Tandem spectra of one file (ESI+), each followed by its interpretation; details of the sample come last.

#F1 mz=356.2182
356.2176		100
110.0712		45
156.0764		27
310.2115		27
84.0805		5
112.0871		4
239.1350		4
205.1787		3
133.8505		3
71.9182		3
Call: Tentative composition C17H30N3O5+. Likely class: Carboxylic acids and derivatives. This scan alone may not settle the call. Confidence 0.89. It comes off at 116 s.
Peaks:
- 356.2176 precursor
- 310.2115 C16H28N3O3+ (CH2O2 lost)
- 156.0764 C6H10N3O2+
- 112.0871 C5H10N3+
- 110.0712 C5H8N3+
- 84.0805 C5H10N+

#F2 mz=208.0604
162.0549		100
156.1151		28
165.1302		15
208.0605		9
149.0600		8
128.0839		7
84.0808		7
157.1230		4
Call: Ion C10H10NO4+, likely [M+H]+ of C10H9NO4; structure open. Confidence 0.72. It comes off at 117 s.
Chance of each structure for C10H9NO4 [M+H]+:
- 2-(6-hydroxy-2-oxo-1,3-dihydroindol-3-yl)acetic acid, O=C(O)CC1C(=O)Nc2cc(O)ccc21, p=0.05
- 2-(5,6-dihydroxy-1H-indol-3-yl)acetic acid, O=C(O)Cc1c[nH]c2cc(O)c(O)cc12, p=0.04
- JS-1, O=C(O)C1Cc2cc(O)c(O)cc2C=N1, p=0.03
- other, p=0.88
Peaks:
- 208.0605 precursor
- 162.0549 C9H8NO2+ (CH2O2 lost)
- 149.0600 C9H9O2+ (CHNO2 lost)

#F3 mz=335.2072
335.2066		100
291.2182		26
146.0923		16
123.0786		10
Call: Ion C17H27N4O3+, likely [M+H]+ of C17H26N4O3; structure open. This scan alone may not settle the call. Confidence 0.71. It comes off at 118 s.
Peaks:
- 335.2066 precursor
- 291.2182 C16H27N4O+ (CO2 lost)
- 146.0923 C5H12N3O2+
- 123.0786 C6H9N3+•

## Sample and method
Species: Mus musculus
Mass spectrometer: Q Exactive
Preparation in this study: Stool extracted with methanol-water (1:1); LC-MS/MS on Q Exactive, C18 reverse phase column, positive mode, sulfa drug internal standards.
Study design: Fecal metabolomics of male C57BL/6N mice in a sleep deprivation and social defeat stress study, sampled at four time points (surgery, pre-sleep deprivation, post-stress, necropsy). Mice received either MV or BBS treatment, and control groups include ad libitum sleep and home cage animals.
Sample: extract: methanol-water (1:1); time: surgery; method: C18 reverse phase, positive mode, Q Exactive; treatment: MV; material: stool; sleep: ad libitum; latitude and longitude as deposited: 42.06 N, 87.67 W; strain: C57BL/6N
Dataset: ONR Primary - Stool
Repository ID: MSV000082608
